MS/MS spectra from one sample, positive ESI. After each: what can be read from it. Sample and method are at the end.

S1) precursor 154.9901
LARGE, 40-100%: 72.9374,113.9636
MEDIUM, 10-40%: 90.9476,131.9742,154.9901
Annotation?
Likely inorganic or metal-containing ion. Eluted at 224 s.

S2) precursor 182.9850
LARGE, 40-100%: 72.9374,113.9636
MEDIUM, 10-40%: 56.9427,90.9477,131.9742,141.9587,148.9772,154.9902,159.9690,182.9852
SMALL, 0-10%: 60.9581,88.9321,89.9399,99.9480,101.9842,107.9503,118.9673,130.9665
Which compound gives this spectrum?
Likely inorganic or metal-containing ion. Eluted at 230 s.

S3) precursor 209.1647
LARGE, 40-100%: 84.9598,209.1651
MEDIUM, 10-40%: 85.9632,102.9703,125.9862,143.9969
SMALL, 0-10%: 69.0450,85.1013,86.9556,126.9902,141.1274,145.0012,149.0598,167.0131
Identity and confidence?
Best ion formula, uncertain: C12H21N2O+. Much of the strong signal is not assigned to this ion. Eluted at 209 s.

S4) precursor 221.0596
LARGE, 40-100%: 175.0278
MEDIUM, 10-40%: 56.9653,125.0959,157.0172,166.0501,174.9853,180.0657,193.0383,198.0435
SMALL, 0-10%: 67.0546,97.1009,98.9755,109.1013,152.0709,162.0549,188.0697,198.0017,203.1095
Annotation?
Fragments with one fitting formula: 109.1013 C8H13+, 67.0546 C5H7+. Eluted at 196 s.

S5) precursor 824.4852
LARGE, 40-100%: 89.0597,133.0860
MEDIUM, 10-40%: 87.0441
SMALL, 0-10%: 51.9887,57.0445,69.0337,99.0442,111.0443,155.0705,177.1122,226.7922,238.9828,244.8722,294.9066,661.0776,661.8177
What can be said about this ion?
Best ion formula, uncertain: C36H74NO19+. Eluted at 198 s.
Chance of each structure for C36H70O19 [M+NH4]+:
  OCCOCCOCCOCCOCCOCCOCCOCCOC1COC2C(OCCOCCOCCOCCOCCOCCOCCO)COC12 (in silico) (0.09)
  OCCOCCOCCOCCOCCOCCOCCOCCOCCOC1COC2C(OCCOCCOCCOCCOCCOCCO)COC12 (in silico) (0.03)
  not listed (0.88)
Annotated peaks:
  69.0337: C4H5O+
  87.0441: C4H7O2+
  89.0597: C4H9O2+
  99.0442: C5H7O2+
  111.0443: C6H7O2+
  133.0860: C6H13O3+
  155.0705: C8H11O3+
  177.1122: C8H17O4+

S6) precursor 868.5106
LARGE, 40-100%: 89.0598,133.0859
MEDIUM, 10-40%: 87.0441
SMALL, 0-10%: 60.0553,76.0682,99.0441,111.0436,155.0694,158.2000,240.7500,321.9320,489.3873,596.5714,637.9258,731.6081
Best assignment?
Fragments with one fitting formula: 133.0859 C6H13O3+, 111.0436 C6H7O2+, 99.0441 C5H7O2+, 89.0598 C4H9O2+, 87.0441 C4H7O2+. Possible markers: 133.0859 (polyethylene glycol unit), 89.0598 (polyethylene glycol unit). Eluted at 201 s.

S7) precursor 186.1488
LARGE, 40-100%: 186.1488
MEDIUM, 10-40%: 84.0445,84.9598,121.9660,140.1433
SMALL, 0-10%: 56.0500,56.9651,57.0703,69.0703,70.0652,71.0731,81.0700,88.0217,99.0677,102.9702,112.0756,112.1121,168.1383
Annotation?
C10H20NO2+; most likely C10H19NO2 as [M+H]+. No structure assigned. Eluted at 201 s.
Annotated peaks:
  56.0500: C3H6N+
  57.0703: C4H9+
  69.0703: C5H9+
  70.0652: C4H8N+
  81.0700: C6H9+
  84.0445: C4H6NO+
  112.0756: C6H10NO+ (C4H10O lost)
  112.1121: C7H14N+ (C3H6O2 lost)
  140.1433: C9H18N+ (CH2O2 lost)
  168.1383: C10H18NO+ (H2O lost)
  186.1488: C10H20NO2+ precursor

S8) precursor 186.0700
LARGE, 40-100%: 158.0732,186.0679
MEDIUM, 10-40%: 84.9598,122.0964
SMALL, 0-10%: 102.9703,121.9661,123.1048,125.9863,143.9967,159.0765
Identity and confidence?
C9H13ClNO+; most likely C9H12ClNO as [M+H]+. No structure assigned. Eluted at 215 s.
Chance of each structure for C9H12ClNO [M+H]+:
  2-[(Z)-1-chlorobut-2-enylidene]pyrrolidine-1-carbaldehyde, CC=CC(Cl)=C1CCCN1C=O (0.06)
  2-(4-chloro-5-propan-2-yl-2H-pyrrol-3-yl)acetaldehyde, CC(C)C1=NCC(CC=O)=C1Cl (0.05)
  C=C(Cl)C=CC(=C)C(C)NC=O (0.04)
  not listed (0.85)
Annotated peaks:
  122.0964: C8H12N+ (CHClO lost)
  158.0732: C8H13ClN+ (CO lost)
  186.0679: C9H13ClNO+ precursor

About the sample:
Source: Mus musculus
MS platform: Q Exactive
Study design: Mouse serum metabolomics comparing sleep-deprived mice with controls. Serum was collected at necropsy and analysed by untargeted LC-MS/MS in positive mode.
This injection: method: C18 reverse phase, positive mode, Q Exactive; treatment: sleep deprivation; strain: C57BL/6N; extract: methanol-water (4:1); material: serum
Dataset: ONR Primary - plasma
